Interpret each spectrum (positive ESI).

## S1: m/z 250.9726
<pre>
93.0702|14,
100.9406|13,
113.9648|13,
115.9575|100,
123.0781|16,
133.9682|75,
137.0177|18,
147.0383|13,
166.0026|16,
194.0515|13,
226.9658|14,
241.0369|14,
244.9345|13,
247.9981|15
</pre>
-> Likely inorganic or metal-containing ion. This scan alone may not settle the call. It comes off at 11.3 min.

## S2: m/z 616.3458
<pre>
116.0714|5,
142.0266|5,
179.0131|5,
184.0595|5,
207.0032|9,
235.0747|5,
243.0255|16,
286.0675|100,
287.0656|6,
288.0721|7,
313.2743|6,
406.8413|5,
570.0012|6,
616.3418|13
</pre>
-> Likely formula C27H54NO12P ([M+H]+, ion C27H55NO12P+). This scan alone may not settle the call. It comes off at 11.5 min.
Peak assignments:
- 184.0595 C8H10NO4+
- 207.0032 C6H8O6P+
- 235.0747 C16H11O2+
- 243.0255 C6H12O8P+
- 286.0675 C8H17NO8P+
- 287.0656 C12H16O6P+
- 616.3418 C27H55NO12P+ precursor

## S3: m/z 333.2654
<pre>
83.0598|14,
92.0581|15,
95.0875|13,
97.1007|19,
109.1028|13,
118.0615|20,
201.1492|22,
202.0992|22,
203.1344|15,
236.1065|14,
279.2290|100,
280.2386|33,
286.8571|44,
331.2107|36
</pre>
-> Low-mass fragments fit 97.1007 C7H13+, 83.0598 C4H7N2+. It comes off at 11.5 min.

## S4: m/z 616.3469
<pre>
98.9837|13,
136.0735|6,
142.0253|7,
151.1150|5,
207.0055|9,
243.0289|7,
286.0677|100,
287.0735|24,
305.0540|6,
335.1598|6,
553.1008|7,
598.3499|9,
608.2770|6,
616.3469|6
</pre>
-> Likely formula C27H54NO12P ([M+H]+, ion C27H55NO12P+). This scan alone may not settle the call. It comes off at 11.5 min.
Peak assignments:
- 98.9837 H4O4P+
- 142.0253 C2H9NO4P+
- 286.0677 C8H17NO8P+
- 305.0540 C15H14O5P+
- 335.1598 C15H28O6P+
- 616.3469 C27H55NO12P+ precursor

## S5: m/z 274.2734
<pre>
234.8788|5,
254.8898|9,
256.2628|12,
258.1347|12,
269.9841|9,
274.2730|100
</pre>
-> Composition C16H36NO2+; not identified further. It comes off at 11.6 min.

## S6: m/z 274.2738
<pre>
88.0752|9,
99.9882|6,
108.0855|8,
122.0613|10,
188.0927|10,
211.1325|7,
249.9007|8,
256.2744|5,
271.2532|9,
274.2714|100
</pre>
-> Best ion formula, uncertain: C16H36NO2+. It comes off at 11.6 min.

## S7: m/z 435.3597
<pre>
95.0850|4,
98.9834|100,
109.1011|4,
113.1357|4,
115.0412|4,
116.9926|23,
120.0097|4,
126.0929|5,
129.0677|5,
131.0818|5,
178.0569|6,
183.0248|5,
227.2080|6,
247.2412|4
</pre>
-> [M+H]+ of C24H51O4P; a weak lead is Tris(2-ethylhexyl)phosphate, CCCCC(CC)COP(=O)(OCC(CC)CCCC)OCC(CC)CCCC or something close to it. Likely class: Organic phosphoric acids and derivatives. It comes off at 11.8 min.
Peak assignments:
- 98.9834 H4O4P+
Ranked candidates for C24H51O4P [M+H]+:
- Tris(2-ethylhexyl)phosphate, CCCCC(CC)COP(=O)(OCC(CC)CCCC)OCC(CC)CCCC, p=0.36
- didodecyl hydrogen phosphate, CCCCCCCCCCCCOP(=O)(O)OCCCCCCCCCCCC, p=0.04
- trioctyl phosphate, CCCCCCCCOP(=O)(OCCCCCCCC)OCCCCCCCC, p=0.03
- not listed, p=0.57

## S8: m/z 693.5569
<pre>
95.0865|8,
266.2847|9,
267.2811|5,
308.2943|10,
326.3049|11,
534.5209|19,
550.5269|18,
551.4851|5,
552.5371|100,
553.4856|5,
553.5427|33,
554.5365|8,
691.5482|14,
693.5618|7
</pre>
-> Likely formula C37H77N2O7P ([M+H]+, ion C37H78N2O7P+). This scan alone may not settle the call. It comes off at 11.8 min.
Peak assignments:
- 308.2943 C20H38NO+
- 534.5209 C35H68NO2+ (loss of C2H10NO5P)
- 551.4851 C30H68N2O4P+ (loss of C7H10O3)

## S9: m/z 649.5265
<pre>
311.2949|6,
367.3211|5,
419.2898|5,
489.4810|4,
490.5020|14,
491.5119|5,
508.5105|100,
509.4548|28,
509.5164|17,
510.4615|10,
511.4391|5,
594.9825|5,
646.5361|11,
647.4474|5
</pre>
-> Likely the lipid PE-Cer 33:0;O2 (C35H73N2O6P, [M+H]+). It comes off at 11.8 min.
Peak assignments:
- 419.2898 C22H44O5P+

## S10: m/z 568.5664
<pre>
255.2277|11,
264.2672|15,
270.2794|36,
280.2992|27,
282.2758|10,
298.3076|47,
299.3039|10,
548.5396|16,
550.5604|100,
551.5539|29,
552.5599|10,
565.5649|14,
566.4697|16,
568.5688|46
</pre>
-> Composition C36H74NO3+; not identified further. It comes off at 11.9 min.

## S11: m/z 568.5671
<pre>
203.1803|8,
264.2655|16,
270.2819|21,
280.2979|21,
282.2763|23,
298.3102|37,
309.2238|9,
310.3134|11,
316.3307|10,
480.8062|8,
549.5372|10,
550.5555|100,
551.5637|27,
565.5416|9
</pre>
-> Best ion formula, uncertain: C36H74NO3+. It comes off at 11.9 min.

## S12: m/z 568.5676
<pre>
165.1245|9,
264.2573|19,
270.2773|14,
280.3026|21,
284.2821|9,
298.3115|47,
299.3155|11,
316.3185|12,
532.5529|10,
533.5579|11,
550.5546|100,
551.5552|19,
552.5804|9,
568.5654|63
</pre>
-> Best ion formula, uncertain: C36H74NO3+. It comes off at 11.9 min.

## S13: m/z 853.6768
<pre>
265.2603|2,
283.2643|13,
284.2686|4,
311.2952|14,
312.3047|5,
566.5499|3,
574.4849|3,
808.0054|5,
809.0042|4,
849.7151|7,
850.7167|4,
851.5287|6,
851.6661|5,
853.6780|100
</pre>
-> Unknown. It comes off at 11.9 min.

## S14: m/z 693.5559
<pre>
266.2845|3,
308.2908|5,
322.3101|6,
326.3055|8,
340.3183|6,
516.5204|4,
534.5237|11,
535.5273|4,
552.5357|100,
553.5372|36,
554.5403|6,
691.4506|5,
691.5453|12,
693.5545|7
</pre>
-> Likely the lipid PE-Cer 35:0;O3 (C37H77N2O7P, [M+H]+). It comes off at 11.9 min.
Peak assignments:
- 340.3183 C21H42NO2+
- 693.5545 C37H78N2O7P+ precursor

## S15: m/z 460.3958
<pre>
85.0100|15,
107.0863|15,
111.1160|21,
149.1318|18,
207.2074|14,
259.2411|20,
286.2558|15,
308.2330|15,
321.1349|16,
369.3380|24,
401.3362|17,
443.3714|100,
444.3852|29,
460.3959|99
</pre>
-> Best ion formula, uncertain: C30H54NS+. This scan alone may not settle the call. It comes off at 12.0 min.

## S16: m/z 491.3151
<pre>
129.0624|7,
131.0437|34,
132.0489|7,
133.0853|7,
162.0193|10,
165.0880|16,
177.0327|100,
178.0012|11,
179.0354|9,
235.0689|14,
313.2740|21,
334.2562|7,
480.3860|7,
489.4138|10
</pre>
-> Low-mass fragments fit 133.0853 C6H13O3+. It comes off at 12.0 min.

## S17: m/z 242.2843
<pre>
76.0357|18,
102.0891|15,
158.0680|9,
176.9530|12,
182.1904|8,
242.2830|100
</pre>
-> Composition C16H36N+; not identified further. It comes off at 12.4 min.

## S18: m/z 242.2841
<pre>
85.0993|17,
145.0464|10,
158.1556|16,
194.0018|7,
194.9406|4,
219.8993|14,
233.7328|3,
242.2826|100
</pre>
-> Best ion formula, uncertain: C16H36N+. It comes off at 12.4 min.

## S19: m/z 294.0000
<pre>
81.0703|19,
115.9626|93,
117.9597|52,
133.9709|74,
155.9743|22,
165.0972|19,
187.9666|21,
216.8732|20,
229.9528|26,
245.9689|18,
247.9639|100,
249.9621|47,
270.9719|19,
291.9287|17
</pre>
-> Likely inorganic or metal-containing ion. It comes off at 12.6 min.

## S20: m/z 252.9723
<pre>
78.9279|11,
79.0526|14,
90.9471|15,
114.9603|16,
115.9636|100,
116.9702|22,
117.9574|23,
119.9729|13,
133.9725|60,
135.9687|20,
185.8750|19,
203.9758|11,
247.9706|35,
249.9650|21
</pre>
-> Likely inorganic or metal-containing ion. It comes off at 12.6 min.

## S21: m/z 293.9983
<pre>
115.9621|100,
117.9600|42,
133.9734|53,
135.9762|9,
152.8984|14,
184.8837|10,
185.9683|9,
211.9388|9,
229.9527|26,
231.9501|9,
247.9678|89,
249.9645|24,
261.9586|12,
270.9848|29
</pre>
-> Likely inorganic or metal-containing ion. It comes off at 12.7 min.

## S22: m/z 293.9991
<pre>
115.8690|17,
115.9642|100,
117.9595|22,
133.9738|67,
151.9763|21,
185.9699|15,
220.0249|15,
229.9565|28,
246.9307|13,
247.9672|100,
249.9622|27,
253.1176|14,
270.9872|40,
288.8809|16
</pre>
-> Likely inorganic or metal-containing ion. It comes off at 12.7 min.

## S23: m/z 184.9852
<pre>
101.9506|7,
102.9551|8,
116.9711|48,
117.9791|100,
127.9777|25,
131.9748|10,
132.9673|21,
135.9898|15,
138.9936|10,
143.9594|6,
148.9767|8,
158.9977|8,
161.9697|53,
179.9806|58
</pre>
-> Likely inorganic or metal-containing ion. It comes off at 12.7 min.

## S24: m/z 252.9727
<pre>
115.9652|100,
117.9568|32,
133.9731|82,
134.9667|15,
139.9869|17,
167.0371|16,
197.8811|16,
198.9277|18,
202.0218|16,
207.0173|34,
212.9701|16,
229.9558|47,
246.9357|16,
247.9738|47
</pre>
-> Likely inorganic or metal-containing ion. It comes off at 12.7 min.

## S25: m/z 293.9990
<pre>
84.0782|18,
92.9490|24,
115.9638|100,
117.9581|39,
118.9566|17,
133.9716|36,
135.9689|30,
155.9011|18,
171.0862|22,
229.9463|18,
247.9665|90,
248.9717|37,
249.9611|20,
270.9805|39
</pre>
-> Likely inorganic or metal-containing ion. It comes off at 12.7 min.

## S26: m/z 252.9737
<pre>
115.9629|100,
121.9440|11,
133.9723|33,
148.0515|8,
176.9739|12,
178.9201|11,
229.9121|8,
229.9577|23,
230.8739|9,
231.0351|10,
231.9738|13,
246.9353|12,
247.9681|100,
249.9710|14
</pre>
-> Likely inorganic or metal-containing ion. It comes off at 12.7 min.

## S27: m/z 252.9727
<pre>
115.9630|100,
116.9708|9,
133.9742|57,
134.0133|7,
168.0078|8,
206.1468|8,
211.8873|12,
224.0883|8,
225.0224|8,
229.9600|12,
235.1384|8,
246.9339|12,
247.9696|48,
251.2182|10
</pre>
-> Likely inorganic or metal-containing ion. It comes off at 12.7 min.

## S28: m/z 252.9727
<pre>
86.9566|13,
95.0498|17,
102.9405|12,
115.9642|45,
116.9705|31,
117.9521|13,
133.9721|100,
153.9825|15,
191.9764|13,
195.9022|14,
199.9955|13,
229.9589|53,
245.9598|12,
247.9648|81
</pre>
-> Likely inorganic or metal-containing ion. It comes off at 12.7 min.

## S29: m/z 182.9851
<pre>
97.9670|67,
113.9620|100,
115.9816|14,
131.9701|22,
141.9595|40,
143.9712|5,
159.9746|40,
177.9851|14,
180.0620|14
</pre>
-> Likely inorganic or metal-containing ion. This scan alone may not settle the call. It comes off at 12.9 min.

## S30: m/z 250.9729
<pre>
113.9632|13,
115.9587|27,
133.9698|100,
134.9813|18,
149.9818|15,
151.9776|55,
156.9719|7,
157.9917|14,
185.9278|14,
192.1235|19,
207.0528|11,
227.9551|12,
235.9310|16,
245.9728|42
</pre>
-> Likely inorganic or metal-containing ion. It comes off at 12.9 min.

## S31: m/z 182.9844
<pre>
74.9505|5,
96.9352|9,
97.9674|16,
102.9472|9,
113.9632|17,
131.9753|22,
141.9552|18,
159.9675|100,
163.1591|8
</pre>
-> Likely inorganic or metal-containing ion. It comes off at 13.0 min.

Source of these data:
Species: Homo sapiens
Instrument: maXis
Material: feces (swab extract)
Extract: 90% ethanol
Title: AMG 500 09202016
